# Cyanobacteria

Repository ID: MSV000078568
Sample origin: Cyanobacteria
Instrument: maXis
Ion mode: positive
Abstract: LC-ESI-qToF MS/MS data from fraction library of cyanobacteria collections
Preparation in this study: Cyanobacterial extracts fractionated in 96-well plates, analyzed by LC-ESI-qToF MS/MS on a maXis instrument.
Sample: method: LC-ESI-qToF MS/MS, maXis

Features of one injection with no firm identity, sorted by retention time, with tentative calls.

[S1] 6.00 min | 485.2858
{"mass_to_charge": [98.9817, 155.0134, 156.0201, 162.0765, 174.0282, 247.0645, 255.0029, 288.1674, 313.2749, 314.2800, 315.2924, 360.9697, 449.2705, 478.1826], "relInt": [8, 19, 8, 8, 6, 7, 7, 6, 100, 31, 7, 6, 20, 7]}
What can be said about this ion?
Probably LPG 16:0, C22H45O9P, as [M+H]+. Confidence 0.71.

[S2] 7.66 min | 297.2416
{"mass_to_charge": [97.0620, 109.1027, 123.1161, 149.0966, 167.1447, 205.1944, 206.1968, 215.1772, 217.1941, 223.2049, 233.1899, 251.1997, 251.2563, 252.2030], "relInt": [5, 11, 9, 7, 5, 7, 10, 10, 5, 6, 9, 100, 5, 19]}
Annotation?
Precursor loses C2H6O to 251.1997. Tentative composition C18H33O3+. Confidence 0.82.

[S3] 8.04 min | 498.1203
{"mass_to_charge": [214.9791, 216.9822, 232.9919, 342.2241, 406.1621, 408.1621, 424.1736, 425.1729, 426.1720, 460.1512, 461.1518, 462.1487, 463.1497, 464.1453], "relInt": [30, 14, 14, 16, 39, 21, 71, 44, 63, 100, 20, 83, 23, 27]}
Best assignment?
Likely iron adduct ion: FeC18H34O10S+. Confidence 0.52.

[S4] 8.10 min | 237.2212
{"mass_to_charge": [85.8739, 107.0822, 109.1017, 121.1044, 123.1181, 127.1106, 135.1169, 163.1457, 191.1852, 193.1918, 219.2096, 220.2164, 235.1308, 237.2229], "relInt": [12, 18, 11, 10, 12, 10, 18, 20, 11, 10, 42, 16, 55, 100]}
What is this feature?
Precursor loses H2O to 219.2096. Tentative composition C16H29O+.

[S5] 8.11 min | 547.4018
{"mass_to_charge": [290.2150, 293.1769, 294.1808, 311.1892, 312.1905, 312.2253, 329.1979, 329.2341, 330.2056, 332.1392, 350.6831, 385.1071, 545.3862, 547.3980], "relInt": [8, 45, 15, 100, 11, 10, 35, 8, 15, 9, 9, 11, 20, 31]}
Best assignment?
Tentative composition C33H55O6+. This scan alone may not settle the call.

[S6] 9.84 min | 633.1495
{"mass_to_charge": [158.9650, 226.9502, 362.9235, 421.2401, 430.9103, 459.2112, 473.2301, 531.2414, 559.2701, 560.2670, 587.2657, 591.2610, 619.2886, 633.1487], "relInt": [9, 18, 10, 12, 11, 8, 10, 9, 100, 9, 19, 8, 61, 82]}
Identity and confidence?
Tentative composition C27H30NaO16+. This scan alone may not settle the call. Much of the strong signal is not assigned to this ion.

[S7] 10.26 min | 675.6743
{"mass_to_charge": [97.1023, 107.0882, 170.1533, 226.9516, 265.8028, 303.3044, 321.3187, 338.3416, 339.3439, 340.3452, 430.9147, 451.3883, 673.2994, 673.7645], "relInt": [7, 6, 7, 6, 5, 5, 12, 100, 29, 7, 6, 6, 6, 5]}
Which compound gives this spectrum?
A weak lead: FA 22:1 amide, C22H43NO, [2M+H]+. Another ion of the same compound would help confirm this. Confidence 0.58.

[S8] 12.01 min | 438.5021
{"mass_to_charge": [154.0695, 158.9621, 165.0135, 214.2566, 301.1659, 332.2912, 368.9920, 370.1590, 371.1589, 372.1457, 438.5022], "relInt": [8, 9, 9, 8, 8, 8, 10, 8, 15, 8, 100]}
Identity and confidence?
Tentative composition C30H64N+. This scan alone may not settle the call.
